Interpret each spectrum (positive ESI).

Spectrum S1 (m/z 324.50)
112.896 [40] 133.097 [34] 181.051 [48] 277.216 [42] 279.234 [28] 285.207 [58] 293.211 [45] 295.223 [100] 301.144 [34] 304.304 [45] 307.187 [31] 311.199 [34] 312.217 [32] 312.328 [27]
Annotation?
Likely siloxane background ion. This scan alone may not settle the call. Observed at 1021 s.

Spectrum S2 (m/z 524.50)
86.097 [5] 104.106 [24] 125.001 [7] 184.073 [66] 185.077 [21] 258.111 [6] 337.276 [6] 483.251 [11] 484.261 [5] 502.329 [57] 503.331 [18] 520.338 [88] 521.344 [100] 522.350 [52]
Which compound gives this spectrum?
Likely siloxane background ion. This scan alone may not settle the call. Observed at 1011 s.

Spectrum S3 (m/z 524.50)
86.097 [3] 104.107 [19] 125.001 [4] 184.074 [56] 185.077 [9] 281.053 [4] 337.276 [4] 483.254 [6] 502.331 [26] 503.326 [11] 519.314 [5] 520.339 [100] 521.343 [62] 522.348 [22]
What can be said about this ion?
Likely siloxane background ion. This scan alone may not settle the call. Observed at 1019 s.

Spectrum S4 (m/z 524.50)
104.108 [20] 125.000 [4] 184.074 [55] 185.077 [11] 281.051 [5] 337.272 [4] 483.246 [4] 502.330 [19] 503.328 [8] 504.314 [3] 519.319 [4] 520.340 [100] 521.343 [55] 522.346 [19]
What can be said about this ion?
Likely siloxane background ion. This scan alone may not settle the call. Observed at 1021 s.

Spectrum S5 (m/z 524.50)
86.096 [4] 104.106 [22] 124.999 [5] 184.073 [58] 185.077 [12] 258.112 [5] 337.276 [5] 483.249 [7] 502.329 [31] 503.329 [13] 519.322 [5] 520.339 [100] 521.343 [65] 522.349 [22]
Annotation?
Likely siloxane background ion. This scan alone may not settle the call. Observed at 1017 s.

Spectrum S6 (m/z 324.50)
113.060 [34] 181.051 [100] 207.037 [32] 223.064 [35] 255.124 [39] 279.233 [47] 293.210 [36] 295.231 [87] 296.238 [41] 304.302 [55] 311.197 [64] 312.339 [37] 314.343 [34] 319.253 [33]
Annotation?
Likely siloxane background ion. This scan alone may not settle the call. Observed at 1019 s.

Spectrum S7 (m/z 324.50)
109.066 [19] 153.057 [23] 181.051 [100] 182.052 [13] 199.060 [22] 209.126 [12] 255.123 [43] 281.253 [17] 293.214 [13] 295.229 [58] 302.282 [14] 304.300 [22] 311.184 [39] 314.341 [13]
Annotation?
Likely siloxane background ion. This scan alone may not settle the call. Observed at 1015 s.

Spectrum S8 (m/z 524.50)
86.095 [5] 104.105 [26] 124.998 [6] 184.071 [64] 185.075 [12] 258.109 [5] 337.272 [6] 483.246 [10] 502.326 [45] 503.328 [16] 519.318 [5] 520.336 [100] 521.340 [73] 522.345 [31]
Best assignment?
Likely siloxane background ion. This scan alone may not settle the call. Observed at 1014 s.

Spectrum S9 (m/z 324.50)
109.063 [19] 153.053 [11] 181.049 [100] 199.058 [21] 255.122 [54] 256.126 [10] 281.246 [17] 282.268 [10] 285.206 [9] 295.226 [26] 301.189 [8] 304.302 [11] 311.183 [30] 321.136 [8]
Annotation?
Likely siloxane background ion. This scan alone may not settle the call. Observed at 1012 s.

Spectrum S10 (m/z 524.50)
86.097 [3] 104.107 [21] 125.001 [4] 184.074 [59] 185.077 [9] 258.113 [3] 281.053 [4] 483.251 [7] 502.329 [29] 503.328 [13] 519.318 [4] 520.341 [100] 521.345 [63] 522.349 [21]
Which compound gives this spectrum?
Likely siloxane background ion. This scan alone may not settle the call. Observed at 1018 s.

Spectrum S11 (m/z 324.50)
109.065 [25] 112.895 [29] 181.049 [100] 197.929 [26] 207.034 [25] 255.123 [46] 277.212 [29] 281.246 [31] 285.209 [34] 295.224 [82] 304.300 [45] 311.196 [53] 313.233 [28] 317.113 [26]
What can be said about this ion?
Likely siloxane background ion. This scan alone may not settle the call. Observed at 1018 s.

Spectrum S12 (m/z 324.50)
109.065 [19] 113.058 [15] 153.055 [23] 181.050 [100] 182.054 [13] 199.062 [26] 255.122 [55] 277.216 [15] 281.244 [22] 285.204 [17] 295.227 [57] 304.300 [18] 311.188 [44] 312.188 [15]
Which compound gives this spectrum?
Likely siloxane background ion. This scan alone may not settle the call. Observed at 1014 s.

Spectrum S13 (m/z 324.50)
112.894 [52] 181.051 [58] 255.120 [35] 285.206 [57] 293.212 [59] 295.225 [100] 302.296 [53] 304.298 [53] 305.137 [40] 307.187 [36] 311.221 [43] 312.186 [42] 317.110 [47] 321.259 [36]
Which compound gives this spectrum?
Likely siloxane background ion. This scan alone may not settle the call. Observed at 1021 s.

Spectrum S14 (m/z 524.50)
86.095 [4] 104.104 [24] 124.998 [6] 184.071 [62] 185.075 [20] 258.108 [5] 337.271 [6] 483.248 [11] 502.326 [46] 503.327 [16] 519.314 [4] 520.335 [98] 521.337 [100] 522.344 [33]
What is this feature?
Likely siloxane background ion. This scan alone may not settle the call. Observed at 1013 s.

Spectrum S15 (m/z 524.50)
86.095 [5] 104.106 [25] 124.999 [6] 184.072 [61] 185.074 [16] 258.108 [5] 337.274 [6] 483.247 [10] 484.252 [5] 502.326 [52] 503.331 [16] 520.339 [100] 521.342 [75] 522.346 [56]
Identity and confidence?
Likely siloxane background ion. This scan alone may not settle the call. Observed at 1012 s.

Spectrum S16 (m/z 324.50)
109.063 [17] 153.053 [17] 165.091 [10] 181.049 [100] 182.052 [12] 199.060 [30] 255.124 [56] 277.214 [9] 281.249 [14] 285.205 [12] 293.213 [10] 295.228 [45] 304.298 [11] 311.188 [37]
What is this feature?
Likely siloxane background ion. This scan alone may not settle the call. Observed at 1012 s.

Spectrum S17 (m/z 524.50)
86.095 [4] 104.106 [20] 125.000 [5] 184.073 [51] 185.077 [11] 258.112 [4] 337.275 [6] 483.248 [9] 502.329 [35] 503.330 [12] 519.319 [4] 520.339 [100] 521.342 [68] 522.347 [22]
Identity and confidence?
Likely siloxane background ion. This scan alone may not settle the call. Observed at 1016 s.

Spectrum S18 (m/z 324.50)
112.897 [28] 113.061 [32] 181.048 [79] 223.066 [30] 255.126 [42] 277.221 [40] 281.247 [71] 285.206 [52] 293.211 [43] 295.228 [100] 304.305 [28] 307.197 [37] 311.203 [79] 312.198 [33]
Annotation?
Likely siloxane background ion. This scan alone may not settle the call. Observed at 1019 s.

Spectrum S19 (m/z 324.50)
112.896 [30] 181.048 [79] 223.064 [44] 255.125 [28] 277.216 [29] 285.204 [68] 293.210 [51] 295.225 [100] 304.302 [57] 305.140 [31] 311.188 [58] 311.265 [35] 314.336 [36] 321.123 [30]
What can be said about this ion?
Likely siloxane background ion. This scan alone may not settle the call. Observed at 1020 s.

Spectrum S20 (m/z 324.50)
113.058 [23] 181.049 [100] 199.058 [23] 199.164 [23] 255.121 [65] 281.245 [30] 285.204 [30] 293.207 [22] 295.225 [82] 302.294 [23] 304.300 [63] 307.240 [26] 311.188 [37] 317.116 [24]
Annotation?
Likely siloxane background ion. This scan alone may not settle the call. Observed at 1017 s.

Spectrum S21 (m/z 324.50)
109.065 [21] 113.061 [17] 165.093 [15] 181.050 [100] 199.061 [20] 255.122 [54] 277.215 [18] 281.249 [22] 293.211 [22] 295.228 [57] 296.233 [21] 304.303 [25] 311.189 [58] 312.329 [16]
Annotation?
Likely siloxane background ion. This scan alone may not settle the call. Observed at 1015 s.

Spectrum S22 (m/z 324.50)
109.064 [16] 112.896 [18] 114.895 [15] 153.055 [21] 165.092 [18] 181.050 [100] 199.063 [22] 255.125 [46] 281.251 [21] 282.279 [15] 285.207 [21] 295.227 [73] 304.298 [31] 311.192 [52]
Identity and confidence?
Likely siloxane background ion. This scan alone may not settle the call. Observed at 1016 s.

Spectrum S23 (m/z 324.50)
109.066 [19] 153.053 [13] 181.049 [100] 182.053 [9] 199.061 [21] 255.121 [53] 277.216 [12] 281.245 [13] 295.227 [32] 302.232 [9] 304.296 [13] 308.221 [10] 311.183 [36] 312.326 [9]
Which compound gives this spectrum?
Likely siloxane background ion. This scan alone may not settle the call. Observed at 1013 s.

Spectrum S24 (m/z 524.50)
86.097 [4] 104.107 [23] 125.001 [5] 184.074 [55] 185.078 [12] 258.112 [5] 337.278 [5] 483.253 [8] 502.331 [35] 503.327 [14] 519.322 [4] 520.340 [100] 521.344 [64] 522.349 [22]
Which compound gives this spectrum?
Likely siloxane background ion. This scan alone may not settle the call. Observed at 1017 s.

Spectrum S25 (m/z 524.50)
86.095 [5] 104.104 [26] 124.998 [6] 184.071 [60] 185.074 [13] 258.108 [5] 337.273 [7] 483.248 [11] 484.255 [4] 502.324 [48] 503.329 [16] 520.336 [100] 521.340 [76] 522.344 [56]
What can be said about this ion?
Likely siloxane background ion. This scan alone may not settle the call. Observed at 1013 s.

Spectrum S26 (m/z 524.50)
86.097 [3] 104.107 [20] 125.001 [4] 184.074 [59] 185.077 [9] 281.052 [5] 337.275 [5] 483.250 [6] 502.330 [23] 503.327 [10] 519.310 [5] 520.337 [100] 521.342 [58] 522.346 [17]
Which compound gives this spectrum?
Likely siloxane background ion. This scan alone may not settle the call. Observed at 1020 s.

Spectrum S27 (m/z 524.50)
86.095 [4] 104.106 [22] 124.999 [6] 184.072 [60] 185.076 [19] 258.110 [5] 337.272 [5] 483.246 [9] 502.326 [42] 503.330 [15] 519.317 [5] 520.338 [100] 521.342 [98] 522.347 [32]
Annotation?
Likely siloxane background ion. This scan alone may not settle the call. Observed at 1015 s.

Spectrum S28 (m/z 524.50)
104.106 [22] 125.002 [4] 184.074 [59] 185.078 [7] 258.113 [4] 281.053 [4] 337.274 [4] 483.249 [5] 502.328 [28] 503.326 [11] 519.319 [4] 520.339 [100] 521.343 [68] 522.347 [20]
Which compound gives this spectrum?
Likely siloxane background ion. This scan alone may not settle the call. Observed at 1019 s.

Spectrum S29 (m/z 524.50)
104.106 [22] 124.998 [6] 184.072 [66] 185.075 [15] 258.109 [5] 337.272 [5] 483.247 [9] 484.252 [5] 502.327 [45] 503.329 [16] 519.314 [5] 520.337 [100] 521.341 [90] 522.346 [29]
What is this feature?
Likely siloxane background ion. This scan alone may not settle the call. Observed at 1015 s.

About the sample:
Sample origin: Homo sapiens
Acquired on: TripleTOF 5600+
Clinical group: NASH with hepatocellular carcinoma
Method: SWATH positive mode
Material: serum
Data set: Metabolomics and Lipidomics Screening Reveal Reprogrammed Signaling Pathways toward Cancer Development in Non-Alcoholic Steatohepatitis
Tags: NASH, HCC, Cancer, Metabolomics
